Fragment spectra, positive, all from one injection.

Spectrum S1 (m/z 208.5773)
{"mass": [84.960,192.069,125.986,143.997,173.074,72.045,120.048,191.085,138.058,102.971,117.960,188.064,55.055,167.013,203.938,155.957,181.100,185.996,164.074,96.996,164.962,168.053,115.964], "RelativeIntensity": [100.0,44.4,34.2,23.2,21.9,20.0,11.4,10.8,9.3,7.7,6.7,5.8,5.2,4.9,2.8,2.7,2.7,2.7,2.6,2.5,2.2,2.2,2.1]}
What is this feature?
Not annotated. RT = 718 s

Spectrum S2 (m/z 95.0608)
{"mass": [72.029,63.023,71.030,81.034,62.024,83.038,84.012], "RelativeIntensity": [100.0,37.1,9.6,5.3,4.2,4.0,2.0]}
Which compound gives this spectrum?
Low-mass fragments fit 63.023 C5H3+. RT = 683 s

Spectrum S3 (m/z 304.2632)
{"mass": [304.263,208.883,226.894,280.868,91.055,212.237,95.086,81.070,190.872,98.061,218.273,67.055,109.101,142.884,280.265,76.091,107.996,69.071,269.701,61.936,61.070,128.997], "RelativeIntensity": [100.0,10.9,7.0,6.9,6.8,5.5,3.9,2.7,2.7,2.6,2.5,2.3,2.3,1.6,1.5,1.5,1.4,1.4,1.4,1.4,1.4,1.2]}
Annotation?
Tentative composition C20H34NO+. The call may need more than this one scan. RT = 707 s

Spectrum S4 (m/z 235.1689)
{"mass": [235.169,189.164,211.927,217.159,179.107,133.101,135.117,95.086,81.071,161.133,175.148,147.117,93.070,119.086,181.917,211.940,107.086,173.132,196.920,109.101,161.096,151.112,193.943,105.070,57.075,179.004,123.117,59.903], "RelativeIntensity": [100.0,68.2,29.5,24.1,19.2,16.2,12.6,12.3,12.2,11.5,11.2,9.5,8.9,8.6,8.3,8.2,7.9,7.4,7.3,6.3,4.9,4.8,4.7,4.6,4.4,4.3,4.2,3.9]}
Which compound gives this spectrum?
C15H23O2+; most likely C15H22O2 as [M+H]+. No structure assigned. Estimated probability 0.85. RT = 725 s.
Annotated peaks: m/z 235.169 precursor; m/z 217.159 C15H21O+ (H2O lost); m/z 189.164 C14H21+ (CH2O2 lost); m/z 179.107 C11H15O2+ (C4H8 lost); m/z 175.148 C13H19+ (C2H4O2 lost); m/z 173.132 C13H17+ (C2H6O2 lost); m/z 161.133 C12H17+ (C3H6O2 lost); m/z 161.096 C11H13O+ (C4H10O lost); m/z 151.112 C10H15O+ (C5H8O lost); m/z 147.117 C11H15+ (C4H8O2 lost); m/z 135.117 C10H15+ (C5H8O2 lost); m/z 133.101 C10H13+ (C5H10O2 lost); m/z 123.117 C9H15+ (C6H8O2 lost); m/z 119.086 C9H11+ (C6H12O2 lost); m/z 109.101 C8H13+ (C7H10O2 lost); m/z 107.086 C8H11+ (C7H12O2 lost); m/z 105.070 C8H9+ (C7H14O2 lost); m/z 95.086 C7H11+ (C8H12O2 lost); m/z 93.070 C7H9+ (C8H14O2 lost); m/z 81.071 C6H9+ (C9H14O2 lost)
Candidates for C15H22O2 [M+H]+, with the chance of each: Valerenic acid, CC(=CC1CCC(C)C2CCC(C)=C12)C(=O)O, p=0.44; CC1=C2CCC(C(=O)O)C23CCC(C3)C1(C)C, p=0.04; something else, p=0.52

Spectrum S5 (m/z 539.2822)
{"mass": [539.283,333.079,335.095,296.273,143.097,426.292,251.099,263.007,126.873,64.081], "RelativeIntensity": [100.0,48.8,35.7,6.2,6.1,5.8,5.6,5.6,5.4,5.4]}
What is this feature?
Tentative composition C26H44NaO10+. RT = 724 s

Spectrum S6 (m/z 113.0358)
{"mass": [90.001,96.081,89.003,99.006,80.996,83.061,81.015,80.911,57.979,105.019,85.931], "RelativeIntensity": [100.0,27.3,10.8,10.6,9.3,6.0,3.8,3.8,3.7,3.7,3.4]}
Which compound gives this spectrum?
No confident match or formula. RT = 683 s

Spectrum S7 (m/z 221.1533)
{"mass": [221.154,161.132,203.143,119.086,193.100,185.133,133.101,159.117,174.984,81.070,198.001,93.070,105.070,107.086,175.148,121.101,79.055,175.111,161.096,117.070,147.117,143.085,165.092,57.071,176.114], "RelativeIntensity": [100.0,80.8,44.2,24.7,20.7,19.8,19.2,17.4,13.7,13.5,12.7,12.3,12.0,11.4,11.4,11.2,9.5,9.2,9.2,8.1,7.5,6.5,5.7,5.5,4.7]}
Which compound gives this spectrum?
C14H21O2+; most likely C14H20O2 as [M+H]+. No structure assigned. Estimated probability 0.83. RT = 684 s.
Annotated peaks: m/z 221.154 precursor; m/z 203.143 C14H19O+ (H2O lost); m/z 185.133 C14H17+ (2 H2O lost); m/z 175.148 C13H19+ (CH2O2 lost); m/z 175.111 C12H15O+ (C2H6O lost); m/z 165.092 C10H13O2+ (C4H8 lost); m/z 161.132 C12H17+ (C2H4O2 lost); m/z 161.096 C11H13O+ (C3H8O lost); m/z 159.117 C12H15+ (C2H6O2 lost); m/z 147.117 C11H15+ (C3H6O2 lost); m/z 143.085 C11H11+ (C3H10O2 lost); m/z 133.101 C10H13+ (C4H8O2 lost); m/z 121.101 C9H13+ (C5H8O2 lost); m/z 119.086 C9H11+ (C5H10O2 lost); m/z 117.070 C9H9+ (C5H12O2 lost); m/z 107.086 C8H11+ (C6H10O2 lost); m/z 105.070 C8H9+ (C6H12O2 lost); m/z 93.070 C7H9+ (C7H12O2 lost); m/z 81.070 C6H9+ (C8H12O2 lost); m/z 79.055 C6H7+ (C8H14O2 lost); m/z 57.071 C4H9+ (C10H12O2 lost)

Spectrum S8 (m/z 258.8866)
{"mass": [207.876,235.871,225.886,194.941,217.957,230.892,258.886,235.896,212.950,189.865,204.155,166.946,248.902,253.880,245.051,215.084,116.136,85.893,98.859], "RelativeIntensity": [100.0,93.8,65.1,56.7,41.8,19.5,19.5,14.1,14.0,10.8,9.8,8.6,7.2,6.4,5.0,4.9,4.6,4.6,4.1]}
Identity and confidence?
Likely iron adduct ion: Fe2C4H5NO5+. Estimated probability 0.76. RT = 683 s

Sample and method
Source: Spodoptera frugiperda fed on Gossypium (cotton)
Acquired on: Q Exactive
Preparation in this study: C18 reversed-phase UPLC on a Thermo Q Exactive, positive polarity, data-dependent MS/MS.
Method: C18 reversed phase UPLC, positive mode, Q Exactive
Material: larval faeces
Data set: Massive Cotton pos gutcontent faeces
MassIVE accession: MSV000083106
